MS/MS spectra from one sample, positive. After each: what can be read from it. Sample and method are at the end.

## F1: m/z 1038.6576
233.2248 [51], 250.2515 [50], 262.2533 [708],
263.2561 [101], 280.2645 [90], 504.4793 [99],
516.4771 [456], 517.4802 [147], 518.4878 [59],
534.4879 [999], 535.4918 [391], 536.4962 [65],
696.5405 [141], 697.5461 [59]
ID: Ion C52H96NO19+, likely [M+H]+ of C52H95NO19; structure open. Some main peaks are unassigned, so the spectrum may be mixed. Eluted at 560 s.

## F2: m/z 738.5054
120.9667 [82], 164.0086 [225] C2H8NNaO4P+, 184.0734 [748],
185.0778 [99], 304.2637 [233] C20H34NO+, 306.2794 [768] C20H36NO+,
307.2834 [147], 337.2735 [121] C21H37O3+, 433.2316 [116] C19H39NaO7P+,
575.5060 [116] C37H67O4+, 597.4875 [157], 601.5187 [999] C37H70NaO4+,
602.5218 [278], 738.5026 [128] precursor
ID: Best ion formula, uncertain: C39H74NNaO8P+. (p = 0.71). Eluted at 567 s.

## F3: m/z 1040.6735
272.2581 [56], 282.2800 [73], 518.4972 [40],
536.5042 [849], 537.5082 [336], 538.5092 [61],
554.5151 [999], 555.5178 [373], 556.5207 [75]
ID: Best ion formula, uncertain: C52H98NO19+. Some main peaks are unassigned, so the spectrum may be mixed. Eluted at 570 s.

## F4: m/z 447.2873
187.0370 [23] C9H8NaO3+, 188.0452 [165] C9H9NaO3+•, 189.0522 [55] C9H10NaO3+,
255.1002 [21] C14H16NaO3+, 445.2712 [39], 445.3658 [51],
447.2878 [999] precursor
ID: Ion C28H40NaO3+, likely [M+Na]+ of C28H40O3; structure open. Class: Prenol lipids. This scan alone may not settle the call. (p = 0.77). Eluted at 573 s.
Structure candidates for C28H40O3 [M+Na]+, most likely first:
  COC1=CC(=O)C(C)=C(CC=C(C)CCC=C(C)CCC=C(C)CCC=C(C)C)C1=O: 19%
  something else: 81%

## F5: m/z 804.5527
86.0965 [167] C5H12N+, 146.9821 [999] C2H5NaO4P+, 184.0733 [117],
465.2350 [110], 599.5038 [219], 600.5056 [107],
603.5344 [82], 621.4861 [795], 622.4885 [350],
625.5145 [189], 745.4763 [557] C41H71NaO8P+, 746.4824 [290],
749.5018 [131], 804.5507 [915] precursor
ID: A weak lead: PC 36:4, C44H80NO8P, [M+Na]+. (p = 0.59). Eluted at 574 s.

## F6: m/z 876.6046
233.2245 [75], 250.2514 [63], 262.2529 [999] C18H32N+,
263.2570 [154], 272.2595 [95] C16H34NO2+, 280.2644 [128] C18H34NO+,
283.0192 [86], 504.4759 [102], 516.4777 [394] C34H62NO2+,
517.4824 [159], 518.4915 [71], 534.4887 [610] C34H64NO3+,
535.4925 [206], 536.5020 [115]
ID: A weak lead: Hex2Cer 34:2;O3, C46H85NO14, [M+H]+. (p = 0.67). Eluted at 576 s.

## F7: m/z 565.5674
281.2943 [179], 282.2802 [913] C18H36NO+, 283.2825 [262],
299.3058 [186] C18H39N2O+, 309.3281 [179] C20H41N2+, 310.3105 [999] C20H40NO+,
311.3132 [174], 327.3366 [216] C20H43N2O+, 328.3405 [74],
563.3804 [43], 565.5727 [73] precursor
ID: Best ion formula, uncertain: C36H73N2O2+. This spectrum alone may not be enough to confirm it. (p = 0.83). Eluted at 577 s.
Structure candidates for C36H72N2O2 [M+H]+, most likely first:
  N-[2-(hexadecanoylamino)ethyl]octadecanamide, CCCCCCCCCCCCCCCCCC(=O)NCCNC(=O)CCCCCCCCCCCCCCC: 11%
  CCCCCCCCCCCCCCCC(=O)NCCN(CC)C(=O)CCCCCCCCCCCCCCC (in silico): 5%
  something else: 84%

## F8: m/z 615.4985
95.0848 [56] C7H11+, 133.1004 [54], 135.1182 [55],
149.1336 [52] C11H17+, 161.1323 [54] C12H17+, 175.1482 [66] C13H19+,
177.1655 [49], 189.1632 [52] C14H21+, 261.2227 [49] C18H29O+,
337.2758 [66], 523.4513 [155] C36H59O2+, 597.4879 [164] C39H65O4+,
598.4902 [68], 615.4981 [999] precursor
ID: Ion C39H67O5+, likely [M+H]+ of C39H66O5; structure open. Class: Glycerolipids. (p = 0.90). Eluted at 583 s.

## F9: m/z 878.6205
247.2417 [41] C18H31+, 264.2693 [79] C18H34N+, 272.2592 [94] C16H34NO2+,
282.2801 [150] C18H36NO+, 518.4925 [51] C34H64NO2+, 536.5038 [999] C34H66NO3+,
537.5072 [392], 538.5093 [69], 554.5149 [563] C34H68NO4+,
555.5169 [224], 556.5204 [41]
ID: A weak lead: Hex2Cer 34:1;O3, C46H87NO14, [M+H]+. (p = 0.74). Eluted at 585 s.

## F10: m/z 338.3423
83.0861 [791] C6H11+, 95.0857 [817] C7H11+, 97.0650 [553] C6H9O+,
97.1015 [947] C7H13+, 100.0759 [531] C5H10NO+, 107.0856 [579] C8H11+,
109.1017 [560] C8H13+, 111.0808 [529] C7H11O+, 114.0916 [649] C6H12NO+,
121.1012 [723] C9H13+, 135.1167 [999] C10H15+, 149.1324 [758] C11H17+,
303.3045 [484] C22H39+, 338.3413 [813] precursor
ID: Ion C22H44NO+, likely [M+H]+ of C22H43NO; structure open. Class: Fatty Acyls. (p = 0.97). Eluted at 589 s.

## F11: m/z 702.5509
121.1011 [46] C9H13+, 247.2407 [43], 258.2433 [83] C15H32NO2+,
264.2701 [104] C18H34N+, 282.2794 [144] C18H36NO+, 283.2813 [61],
504.4764 [66], 522.4891 [999] C33H64NO3+, 523.4910 [322],
524.4972 [77], 540.4992 [224] C33H66NO4+, 541.5016 [100],
601.5122 [41], 603.5351 [55]
ID: A weak lead: HexCer 33:1;O3, C39H75NO9, [M+H]+. (p = 0.57). Eluted at 592 s.

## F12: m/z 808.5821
146.9816 [999] C2H5NaO4P+, 184.0727 [169], 603.5340 [171],
622.4870 [167], 625.5179 [334], 626.5193 [229],
627.5325 [162] C39H72NaO4+, 749.5093 [303] C41H75NaO8P+, 750.5153 [190],
751.5198 [161], 789.5121 [255], 790.5155 [143],
805.5594 [131], 808.5829 [534] precursor
ID: Composition C44H84NNaO8P+; not identified further. (p = 0.95). Eluted at 594 s.

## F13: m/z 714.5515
233.2269 [45] C17H29+, 245.2270 [43] C18H29+, 250.2538 [99] C17H32N+,
262.2530 [999] C18H32N+, 263.2566 [196], 272.2582 [56] C16H34NO2+,
280.2641 [116] C18H34NO+, 504.4785 [54] C33H62NO2+, 516.4770 [230] C34H62NO2+,
517.4810 [98], 518.4915 [62], 534.4871 [162] C34H64NO3+,
535.4912 [72], 696.5396 [69] C40H74NO8+
ID: A weak lead: HexCer 34:2;O3, C40H75NO9, [M+H]+. (p = 0.53). Eluted at 598 s.

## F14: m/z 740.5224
306.2793 [999] C20H36NO+, 307.2829 [232], 308.2907 [46],
337.2747 [113] C21H37O3+, 601.5189 [151] C39H69O4+, 737.5397 [62],
738.5396 [52]
ID: Ion C41H75NO8P+, likely [M+H]+ of C41H74NO8P; structure open. Class: Glycerophospholipids. (p = 0.97). Eluted at 604 s.
Structure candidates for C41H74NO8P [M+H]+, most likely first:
  LNAPE 18:2/N-18:2, CCCCCC=CCC=CCCCCCCCC(=O)NCCOP(=O)(O)OCC(O)COC(=O)CCCCCCCC=CCC=CCCCCC: 30%
  something else: 70%

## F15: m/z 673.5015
337.2352 [101] C18H34NaO4+, 338.2383 [17], 393.2616 [43] C21H38NaO5+,
394.2657 [8], 543.4022 [6] C32H56NaO5+, 575.5034 [8],
671.4883 [49], 673.5015 [999] precursor
ID: Best ion formula, uncertain: C39H70NaO7+. Eluted at 605 s.

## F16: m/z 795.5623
184.0736 [222] C5H15NO4P+, 261.2220 [100] C18H29O+, 279.2322 [247] C18H31O2+,
337.2737 [999] C21H37O3+, 338.2761 [172], 353.2693 [320] C21H37O4+,
354.2703 [82], 615.4973 [378], 616.5027 [142],
738.5494 [714], 739.5504 [319], 740.5551 [87],
792.5363 [139], 793.5386 [81]
ID: A weak lead: PC 36:6, C44H76NO8P, [M+NH4]+. This scan alone may not settle the call. (p = 0.50). Eluted at 607 s.

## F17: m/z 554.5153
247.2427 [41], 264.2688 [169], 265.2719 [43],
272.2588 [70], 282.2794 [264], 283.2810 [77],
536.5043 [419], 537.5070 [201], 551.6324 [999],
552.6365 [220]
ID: Composition C34H68NO4+; not identified further. Some main peaks are unassigned, so the spectrum may be mixed. Eluted at 609 s.

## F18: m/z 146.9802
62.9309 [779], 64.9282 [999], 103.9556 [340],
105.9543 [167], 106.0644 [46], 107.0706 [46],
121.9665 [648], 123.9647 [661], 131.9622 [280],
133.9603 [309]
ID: Likely inorganic or metal-containing ion. (p = 0.80). Eluted at 621 s.

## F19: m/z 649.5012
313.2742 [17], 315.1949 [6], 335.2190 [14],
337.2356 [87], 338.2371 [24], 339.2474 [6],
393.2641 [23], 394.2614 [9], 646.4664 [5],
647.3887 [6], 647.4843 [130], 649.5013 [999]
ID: Best ion formula, uncertain: C37H70NaO7+. Eluted at 623 s.

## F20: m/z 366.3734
83.0859 [564] C6H11+, 93.0700 [364] C7H9+, 95.0852 [823] C7H11+,
97.1007 [999] C7H13+, 107.0858 [403] C8H11+, 109.1012 [429] C8H13+,
111.0797 [678] C7H11O+, 111.1174 [497] C8H15+, 114.0923 [491] C6H12NO+,
135.1167 [669] C10H15+, 149.1325 [654] C11H17+, 163.1482 [515] C12H19+,
349.3445 [412], 366.3727 [701] precursor
ID: A weak lead: FA 24:1 amide, C24H47NO, [M+H]+. (p = 0.52). Eluted at 625 s.

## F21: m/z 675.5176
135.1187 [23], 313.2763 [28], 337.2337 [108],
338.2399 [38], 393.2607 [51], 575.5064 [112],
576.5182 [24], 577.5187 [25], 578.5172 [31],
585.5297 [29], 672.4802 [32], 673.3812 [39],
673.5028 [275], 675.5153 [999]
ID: Best ion formula, uncertain: C39H72NaO7+. This scan alone may not settle the call. Eluted at 628 s.

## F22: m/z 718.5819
266.2847 [182] C18H36N+, 272.2592 [118] C16H34NO2+, 284.2956 [237] C18H38NO+,
285.2986 [53], 520.5095 [83] C34H66NO2+, 538.5200 [999] C34H68NO3+,
539.5227 [389], 540.5255 [81], 556.5295 [282] C34H70NO4+,
557.5321 [112]
ID: A weak lead: HexCer 34:0;O3, C40H79NO9, [M+H]+. (p = 0.57). Eluted at 630 s.

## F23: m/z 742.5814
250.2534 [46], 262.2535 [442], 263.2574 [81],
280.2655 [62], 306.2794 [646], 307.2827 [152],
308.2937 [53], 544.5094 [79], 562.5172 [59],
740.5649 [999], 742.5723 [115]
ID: Composition C42H80NO9+; not identified further. Eluted at 632 s.

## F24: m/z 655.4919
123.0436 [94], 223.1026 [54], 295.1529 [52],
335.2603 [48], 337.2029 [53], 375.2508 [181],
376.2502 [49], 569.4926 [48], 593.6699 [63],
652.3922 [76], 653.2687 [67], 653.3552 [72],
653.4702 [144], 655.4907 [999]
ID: Best ion formula, uncertain: C39H68NaO6+. This scan alone may not settle the call. Eluted at 632 s.

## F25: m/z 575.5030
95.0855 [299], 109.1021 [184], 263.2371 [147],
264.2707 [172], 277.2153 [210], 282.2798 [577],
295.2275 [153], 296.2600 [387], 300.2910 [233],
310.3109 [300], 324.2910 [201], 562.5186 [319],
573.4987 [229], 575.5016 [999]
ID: Best ion formula, uncertain: C37H67O4+. Some main peaks are unassigned, so the spectrum may be mixed. Eluted at 639 s.

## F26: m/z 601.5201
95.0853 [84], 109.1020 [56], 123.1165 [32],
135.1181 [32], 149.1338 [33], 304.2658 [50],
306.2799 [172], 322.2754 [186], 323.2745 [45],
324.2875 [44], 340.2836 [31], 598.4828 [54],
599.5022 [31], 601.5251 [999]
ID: Low-mass fragments fit 123.1165 C9H15+, 109.1020 C8H13+, 95.0853 C7H11+. Formula: undetermined. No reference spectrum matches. Eluted at 642 s.

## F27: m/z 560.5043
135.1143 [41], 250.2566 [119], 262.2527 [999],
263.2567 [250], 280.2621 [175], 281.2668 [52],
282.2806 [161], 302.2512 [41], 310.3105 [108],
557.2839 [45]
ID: Candidate ion formulas, none certain: C36H66NO3+, score 0.58. If right, neutral C36H65NO3, [M+H]+. If C36H66NO3+: peaks explained: 310.3105 C20H40NO+, 282.2806 C18H36NO+, 262.2527 C18H32N+. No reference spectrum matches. Eluted at 642 s.

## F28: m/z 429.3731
149.0965 [93] C10H13O+, 151.0755 [98] C9H11O2+, 163.1127 [150] C11H15O+,
165.0544 [73], 165.0908 [999] C10H13O2+, 166.0946 [82],
167.0699 [298], 175.1119 [79] C12H15O+, 177.0903 [177],
191.1067 [173] C12H15O2+, 203.1071 [57] C13H15O2+, 205.1211 [116],
219.1384 [60] C14H19O2+, 429.3728 [150] precursor
ID: Composition C29H49O2+; not identified further. This scan alone may not settle the call. (p = 0.97). Eluted at 645 s.

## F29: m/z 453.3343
187.0367 [999] C9H8NaO3+, 188.0402 [120], 453.3337 [113] precursor
ID: Best ion formula, uncertain: C28H46NaO3+. (p = 0.58). Eluted at 646 s.
Structure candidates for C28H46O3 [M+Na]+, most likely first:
  Cc1c(O)cc2c(c1C=O)OC(C)(CCCC(C)CCCC(C)CCCC(C)C)CC2: 11%
  Cc1cc(O)c(C=O)c2c1OC(C)(CCCC(C)CCCC(C)CCCC(C)C)CC2: 10%
  CC(=O)c1c(O)ccc2c1OC(C)(CCCC(C)CCCC(C)CCCC(C)C)CC2: 6%
  CC(=O)c1cc2c(cc1O)OC(C)(CCCC(C)CCCC(C)CCCC(C)C)CC2: 4%
  something else: 69%

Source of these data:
Source given for the study: food metagenome
Mass spectrometer: maXis
Preparation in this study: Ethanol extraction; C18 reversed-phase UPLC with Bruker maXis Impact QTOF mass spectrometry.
Sample metadata: material: food; extract: ethanol; method: C18 RP-UPLC, Bruker maXis Impact QTOF
Study: ONR - Human Diet - QTOF
Tags: food
MassIVE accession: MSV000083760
